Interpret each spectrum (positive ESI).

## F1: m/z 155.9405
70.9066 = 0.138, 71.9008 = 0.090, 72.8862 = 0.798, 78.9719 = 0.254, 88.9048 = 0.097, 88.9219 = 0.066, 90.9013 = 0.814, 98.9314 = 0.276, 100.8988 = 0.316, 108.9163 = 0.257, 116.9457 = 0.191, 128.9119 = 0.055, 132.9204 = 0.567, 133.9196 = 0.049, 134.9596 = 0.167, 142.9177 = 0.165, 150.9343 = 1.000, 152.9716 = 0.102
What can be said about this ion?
Reads as inorganic or metal-containing ion. It comes off at 9 s.

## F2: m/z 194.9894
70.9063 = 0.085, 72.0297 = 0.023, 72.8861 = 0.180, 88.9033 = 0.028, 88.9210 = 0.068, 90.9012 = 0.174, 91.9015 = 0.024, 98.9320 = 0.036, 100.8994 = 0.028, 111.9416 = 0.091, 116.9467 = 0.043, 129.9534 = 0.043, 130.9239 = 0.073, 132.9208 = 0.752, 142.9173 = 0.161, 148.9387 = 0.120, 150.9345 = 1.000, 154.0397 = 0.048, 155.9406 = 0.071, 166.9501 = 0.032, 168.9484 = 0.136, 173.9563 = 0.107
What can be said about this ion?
Reads as inorganic or metal-containing ion. It comes off at 3 s.

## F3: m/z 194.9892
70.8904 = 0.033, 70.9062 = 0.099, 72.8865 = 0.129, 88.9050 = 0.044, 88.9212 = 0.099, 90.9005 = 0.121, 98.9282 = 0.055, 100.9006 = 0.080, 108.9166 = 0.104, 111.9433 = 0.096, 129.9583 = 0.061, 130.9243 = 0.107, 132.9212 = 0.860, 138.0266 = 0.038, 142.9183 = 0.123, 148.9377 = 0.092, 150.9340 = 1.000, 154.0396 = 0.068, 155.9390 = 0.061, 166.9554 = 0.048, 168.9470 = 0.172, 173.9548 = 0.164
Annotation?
Reads as inorganic or metal-containing ion. It comes off at 9 s.

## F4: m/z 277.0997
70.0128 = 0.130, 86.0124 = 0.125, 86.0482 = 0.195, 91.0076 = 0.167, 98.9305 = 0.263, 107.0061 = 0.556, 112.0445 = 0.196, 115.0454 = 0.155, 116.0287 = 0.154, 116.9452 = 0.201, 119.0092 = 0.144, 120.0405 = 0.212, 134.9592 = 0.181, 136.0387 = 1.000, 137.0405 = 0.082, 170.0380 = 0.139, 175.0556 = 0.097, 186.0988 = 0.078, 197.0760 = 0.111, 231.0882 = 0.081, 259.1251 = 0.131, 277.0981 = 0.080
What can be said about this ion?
Neutral losses: C6H10O5 to 115.0454. It comes off at 54 s.

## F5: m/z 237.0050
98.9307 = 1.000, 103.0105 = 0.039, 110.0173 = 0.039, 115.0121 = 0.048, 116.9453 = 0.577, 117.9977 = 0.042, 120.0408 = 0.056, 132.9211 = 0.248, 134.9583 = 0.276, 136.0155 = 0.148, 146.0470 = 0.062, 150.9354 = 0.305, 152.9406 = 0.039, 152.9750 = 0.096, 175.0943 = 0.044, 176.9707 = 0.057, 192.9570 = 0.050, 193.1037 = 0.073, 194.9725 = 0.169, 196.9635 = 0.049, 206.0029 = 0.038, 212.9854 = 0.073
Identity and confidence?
Reads as inorganic or metal-containing ion. It comes off at 73 s.

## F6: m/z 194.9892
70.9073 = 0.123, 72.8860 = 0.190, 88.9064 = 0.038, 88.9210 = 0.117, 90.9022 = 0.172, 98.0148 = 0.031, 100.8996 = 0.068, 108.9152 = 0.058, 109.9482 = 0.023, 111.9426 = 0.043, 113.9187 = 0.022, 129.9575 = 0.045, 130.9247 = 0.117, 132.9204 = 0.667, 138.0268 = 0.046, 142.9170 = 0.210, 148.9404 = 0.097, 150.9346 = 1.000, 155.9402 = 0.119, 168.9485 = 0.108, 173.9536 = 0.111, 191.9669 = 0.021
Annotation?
Reads as inorganic or metal-containing ion. It comes off at 2 s.

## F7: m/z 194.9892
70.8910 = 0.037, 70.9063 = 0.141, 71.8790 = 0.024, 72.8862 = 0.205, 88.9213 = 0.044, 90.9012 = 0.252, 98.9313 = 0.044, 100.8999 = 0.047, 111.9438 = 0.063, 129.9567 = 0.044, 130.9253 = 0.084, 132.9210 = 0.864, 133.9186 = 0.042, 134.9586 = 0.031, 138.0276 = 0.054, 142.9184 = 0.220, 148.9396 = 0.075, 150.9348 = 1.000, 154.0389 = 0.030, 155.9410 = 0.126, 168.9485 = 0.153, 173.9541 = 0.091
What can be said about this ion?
Reads as inorganic or metal-containing ion. It comes off at 7 s.

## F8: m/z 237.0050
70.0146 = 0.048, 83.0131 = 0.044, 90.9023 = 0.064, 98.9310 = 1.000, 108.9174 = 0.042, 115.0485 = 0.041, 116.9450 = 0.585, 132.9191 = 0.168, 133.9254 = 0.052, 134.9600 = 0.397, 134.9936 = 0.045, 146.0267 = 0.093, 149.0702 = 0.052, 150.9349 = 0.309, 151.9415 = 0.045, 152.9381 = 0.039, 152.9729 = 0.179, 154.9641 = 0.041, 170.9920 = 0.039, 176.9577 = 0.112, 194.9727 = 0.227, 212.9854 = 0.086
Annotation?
Reads as inorganic or metal-containing ion. It comes off at 71 s.

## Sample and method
Source: Photobacterium galatheae
MS platform: impact HD
This injection: strain: DSM 100496; extract: methanol; setting: growth temperature 28 C; medium: DSMZ medium 514
Data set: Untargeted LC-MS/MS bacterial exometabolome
